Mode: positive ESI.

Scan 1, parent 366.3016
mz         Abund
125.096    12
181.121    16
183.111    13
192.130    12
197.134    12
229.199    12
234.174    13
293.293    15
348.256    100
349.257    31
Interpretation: Best ion formula, uncertain: C22H40NO3+. Retention 296 s.

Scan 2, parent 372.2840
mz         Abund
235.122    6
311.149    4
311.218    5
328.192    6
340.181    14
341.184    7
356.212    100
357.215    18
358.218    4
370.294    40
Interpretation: Ion formula C19H38N3O4+; adduct and structure open. This scan alone may not settle the call. Retention 303 s.

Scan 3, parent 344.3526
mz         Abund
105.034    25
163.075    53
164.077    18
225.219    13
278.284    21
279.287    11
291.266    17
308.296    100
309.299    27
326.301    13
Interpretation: Best ion formula, uncertain: C21H46NO2+. This scan alone may not settle the call. Some main peaks are unassigned, so the spectrum may be mixed. Retention 312 s.

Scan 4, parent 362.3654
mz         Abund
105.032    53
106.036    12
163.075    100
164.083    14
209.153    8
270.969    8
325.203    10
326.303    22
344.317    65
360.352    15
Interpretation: Best ion formula, uncertain: C21H48NO3+. Another ion of the same compound would help confirm this. Retention 313 s.

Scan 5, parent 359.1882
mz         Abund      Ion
105.034    36         C7H5O+
106.038    5
125.096    3
130.054    3
149.059    100        C9H9O2+
150.061    9
151.109    3
163.075    38         C10H11O2+ (loss of C11H16O3)
164.079    5
223.096    3
Interpretation: Best ion formula, uncertain: C21H27O5+. This scan alone may not settle the call. Estimated probability 0.77. Retention 325 s.

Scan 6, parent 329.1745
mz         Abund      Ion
91.053     8          C7H7+
105.033    32         C7H5O+
119.048    20         C8H7O+
149.059    100        C9H9O2+ (loss of C11H16O2)
163.075    34         C10H11O2+ (loss of C10H14O2)
164.079    10
252.089    6
254.217    5
262.192    4
295.220    5
Interpretation: Best ion formula, uncertain: C20H25O4+. This scan alone may not settle the call. Estimated probability 0.85. Retention 342 s.

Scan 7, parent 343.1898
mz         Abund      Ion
105.033    34         C7H5O+
106.035    6
107.040    3
147.058    2
163.075    100        C10H11O2+ (loss of C11H16O2)
164.079    15
201.163    4
227.127    2
236.116    2
315.151    2
Interpretation: Best ion formula, uncertain: C21H27O4+. This scan alone may not settle the call. Estimated probability 0.69. Retention 353 s.

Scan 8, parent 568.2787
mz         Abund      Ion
105.034    15         C7H5O+
106.036    3
149.060    100        C9H9O2+
150.062    12
193.086    59         C11H13O3+
194.089    9
341.103    46         C12H21O11+
342.105    12
343.109    2
385.127    4
Interpretation: Best ion formula, uncertain: C28H42NO11+. Estimated probability 0.56. Retention 360 s.

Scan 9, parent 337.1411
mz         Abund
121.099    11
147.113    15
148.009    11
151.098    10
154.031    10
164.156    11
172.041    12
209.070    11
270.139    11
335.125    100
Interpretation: Best ion formula, uncertain: C19H22NaO4+. Another ion of the same compound would help confirm this. Retention 372 s.

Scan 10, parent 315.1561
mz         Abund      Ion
91.051     7
92.057     4
105.033    27         C7H5O+
121.027    10         C7H5O2+ (loss of C12H18O2)
149.022    17         C8H5O3+ (loss of C11H18O)
149.060    100        C9H9O2+ (loss of C10H14O2)
150.027    5
150.063    11
245.228    5
246.238    6
Interpretation: Best ion formula, uncertain: C19H23O4+. This scan alone may not settle the call. Estimated probability 0.68. Retention 372 s.

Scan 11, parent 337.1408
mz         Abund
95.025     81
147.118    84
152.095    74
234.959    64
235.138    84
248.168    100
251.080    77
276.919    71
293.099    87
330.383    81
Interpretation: Best ion formula, uncertain: C19H22NaO4+. Another ion of the same compound would help confirm this. Retention 410 s.

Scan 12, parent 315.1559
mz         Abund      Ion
105.033    27         C7H5O+
106.036    5
119.086    5          C9H11+ (loss of C8H13NaO4)
121.103    6
149.059    100        C9H9O2+ (loss of C8H15NaO2)
150.064    18
195.118    8          C15H15+ (loss of C2H9NaO4)
216.128    6
270.165    6
291.152    6
Interpretation: Best ion formula, uncertain: C17H24NaO4+. Estimated probability 0.54. Retention 421 s.
Ranked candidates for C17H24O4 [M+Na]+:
  0.19 2-octanoyloxyethyl benzoate, CCCCCCCC(=O)OCCOC(=O)c1ccccc1
  0.05 2-(2-ethylhexanoyloxy)ethyl benzoate, CCCCC(CC)C(=O)OCCOC(=O)c1ccccc1
  0.76 not listed

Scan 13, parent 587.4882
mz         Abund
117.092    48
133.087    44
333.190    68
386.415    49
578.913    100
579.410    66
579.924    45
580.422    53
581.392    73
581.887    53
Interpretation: Best ion formula, uncertain: C34H67O7+. This scan alone may not settle the call. Retention 423 s.

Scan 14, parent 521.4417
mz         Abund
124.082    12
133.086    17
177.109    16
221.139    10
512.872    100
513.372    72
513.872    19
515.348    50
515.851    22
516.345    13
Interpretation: Best ion formula, uncertain: C29H61O7+. Retention 426 s.

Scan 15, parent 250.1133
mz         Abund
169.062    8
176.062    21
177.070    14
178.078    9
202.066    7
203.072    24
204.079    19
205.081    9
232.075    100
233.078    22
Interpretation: Reads as calcium adduct ion (CaC12H20NO2+). Estimated probability 0.71. Retention 439 s.

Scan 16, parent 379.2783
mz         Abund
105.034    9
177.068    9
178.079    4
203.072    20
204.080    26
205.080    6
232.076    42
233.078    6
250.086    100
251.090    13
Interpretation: Best ion formula, uncertain: C21H40NaO4+. Another ion of the same compound would help confirm this. Some main peaks are unassigned, so the spectrum may be mixed. Retention 439 s.

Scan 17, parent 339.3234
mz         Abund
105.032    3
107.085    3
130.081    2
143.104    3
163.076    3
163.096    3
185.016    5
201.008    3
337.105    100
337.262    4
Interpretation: Best ion formula, uncertain: C22H43O2+. This scan alone may not settle the call. Retention 465 s.

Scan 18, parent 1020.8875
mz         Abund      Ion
115.072    33
115.110    77         C7H15O+
117.091    59         C6H13O2+
173.152    100        C10H21O2+
175.131    41         C9H19O3+
231.194    63         C13H27O3+
249.203    38         C13H29O4+
289.236    85         C16H33O4+
1003.758   41
1004.751   50
Interpretation: Best ion formula, uncertain: C66H118NO6+. Estimated probability 0.58. Retention 494 s.

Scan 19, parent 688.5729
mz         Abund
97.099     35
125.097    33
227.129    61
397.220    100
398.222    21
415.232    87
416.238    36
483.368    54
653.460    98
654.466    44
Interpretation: Best ion formula, uncertain: C39H78NO8+. Some main peaks are unassigned, so the spectrum may be mixed. Retention 496 s.

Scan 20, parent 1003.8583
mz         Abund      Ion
115.110    69         C7H15O+
117.094    15
173.153    100        C10H21O2+
231.195    79         C13H27O3+
232.201    11
233.172    16         C12H25O4+
289.236    38         C16H33O4+
290.234    15
291.222    11
347.277    24         C19H39O5+
Interpretation: Best ion formula, uncertain: C66H115O6+. Another ion of the same compound would help confirm this. Estimated probability 0.56. Retention 497 s.

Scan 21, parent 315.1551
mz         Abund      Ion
103.079    10
105.035    37
106.032    9
107.087    9
123.116    11         C9H15+ (loss of C8H9NaO4)
149.059    100        C9H9O2+ (loss of C8H15NaO2)
150.064    16
200.861    9
293.027    10
300.290    9
Interpretation: Best ion formula, uncertain: C17H24NaO4+. Estimated probability 0.54. Retention 543 s.
Ranked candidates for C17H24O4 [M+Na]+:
  0.19 2-octanoyloxyethyl benzoate, CCCCCCCC(=O)OCCOC(=O)c1ccccc1
  0.05 2-(2-ethylhexanoyloxy)ethyl benzoate, CCCCC(CC)C(=O)OCCOC(=O)c1ccccc1
  0.76 not listed

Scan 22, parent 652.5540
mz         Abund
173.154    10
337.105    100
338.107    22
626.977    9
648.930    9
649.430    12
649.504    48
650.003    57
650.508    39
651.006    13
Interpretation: Best ion formula, uncertain: C39H74NO6+. Another ion of the same compound would help confirm this. Retention 546 s.

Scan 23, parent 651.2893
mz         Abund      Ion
115.111    8          C7H15O+
173.151    15         C10H21O2+
174.158    7
231.197    7
233.175    13         C12H25O4+
289.237    9          C16H33O4+
291.213    8          C15H31O5+
337.105    100
338.106    37
339.104    8
Interpretation: Best ion formula, uncertain: C38H44NaO8+. Another ion of the same compound would help confirm this. Estimated probability 0.52. Retention 557 s.

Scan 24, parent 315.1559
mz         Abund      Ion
105.034    32         C7H5O+
106.039    8
149.059    100        C9H9O2+ (loss of C10H14O2)
150.061    26
180.891    8
202.901    8
253.904    8
277.180    8
292.990    9
311.894    8
Interpretation: Best ion formula, uncertain: C19H23O4+. This scan alone may not settle the call. Estimated probability 0.76. Retention 598 s.

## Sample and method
Species: Homo sapiens
Instrument: maXis
Study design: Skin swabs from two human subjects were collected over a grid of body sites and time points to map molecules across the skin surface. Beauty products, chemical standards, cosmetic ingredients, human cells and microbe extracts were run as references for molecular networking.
Sample metadata: material: skin swab
Study: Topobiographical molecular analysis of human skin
